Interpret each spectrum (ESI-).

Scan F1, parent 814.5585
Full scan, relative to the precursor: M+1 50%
  '59.0449' '4'
  '76.9491' '4'
  '189.0255' '4'
  '269.2481' '11' [C17H33O2-]
  '270.2523' '7'
  '279.2329' '89' [C18H31O2-]
  '280.2368' '8'
  '283.2646' '24' [C18H35O2-]
  '296.2527' '4'
  '407.4525' '4'
  '814.5604' '100' [C44H81NO10P- (precursor)]
Call: Tentatively the lipid PS 38:2 (C44H82NO10P, [M-H]-). (p = 0.64). Observed at 15.2 min. Collision energy 21.5.

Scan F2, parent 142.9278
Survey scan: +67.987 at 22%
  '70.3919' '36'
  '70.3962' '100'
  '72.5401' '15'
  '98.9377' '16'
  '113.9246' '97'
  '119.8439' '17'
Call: Reads as inorganic or metal-containing ion. This scan alone may not settle the call. (p = 0.78). Observed at 15.3 min. Collision energy 21.5.

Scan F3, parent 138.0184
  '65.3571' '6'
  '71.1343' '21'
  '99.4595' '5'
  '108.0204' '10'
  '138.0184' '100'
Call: Reads as inorganic or metal-containing ion. This scan alone may not settle the call. (p = 0.78). Observed at 15.2 min. Collision energy 21.5.

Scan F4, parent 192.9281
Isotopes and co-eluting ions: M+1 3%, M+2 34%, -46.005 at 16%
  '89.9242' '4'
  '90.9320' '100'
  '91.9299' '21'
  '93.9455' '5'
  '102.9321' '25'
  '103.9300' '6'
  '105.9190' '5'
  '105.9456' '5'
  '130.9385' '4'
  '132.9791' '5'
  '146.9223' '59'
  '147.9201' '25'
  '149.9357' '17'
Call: Reads as inorganic or metal-containing ion. (p = 0.80). Observed at 15.2 min. Collision energy 21.5.

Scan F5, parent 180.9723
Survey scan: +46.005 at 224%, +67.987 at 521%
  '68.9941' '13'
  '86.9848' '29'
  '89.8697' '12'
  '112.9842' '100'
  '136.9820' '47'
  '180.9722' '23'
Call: Reads as inorganic or metal-containing ion. (p = 0.65). Observed at 15.3 min. Collision energy 21.5.

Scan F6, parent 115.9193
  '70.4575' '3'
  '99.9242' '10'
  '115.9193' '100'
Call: Reads as inorganic or metal-containing ion. This scan alone may not settle the call. (p = 0.78). Observed at 15.3 min. Collision energy 21.5.

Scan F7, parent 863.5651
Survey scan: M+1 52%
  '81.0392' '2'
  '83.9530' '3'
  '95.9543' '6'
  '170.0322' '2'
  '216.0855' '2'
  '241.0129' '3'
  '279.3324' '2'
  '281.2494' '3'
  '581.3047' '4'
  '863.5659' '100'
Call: Best ion formula, uncertain: C45H84O13P-. Observed at 15.3 min. Collision energy 21.5.

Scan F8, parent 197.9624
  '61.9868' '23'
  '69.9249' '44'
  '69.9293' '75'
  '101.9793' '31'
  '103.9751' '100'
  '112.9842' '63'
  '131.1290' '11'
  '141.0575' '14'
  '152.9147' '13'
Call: Reads as inorganic or metal-containing ion. (p = 0.80). Observed at 15.4 min. Collision energy 21.5.

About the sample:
Species: Solanum lycopersicum
MS platform: Thermo Q Exactive Plus Orbitrap
Sample: strain: Moneymaker; extract: isopropanol/chloroform/methanol lipid extraction; material: roots; method: C30 reversed phase, negative mode; treatment: hypoxia (48 h waterlogging); chromatography: Reversed phase; Thermo Accucore C30 (150 x 2.1mm,2.6um)
Study: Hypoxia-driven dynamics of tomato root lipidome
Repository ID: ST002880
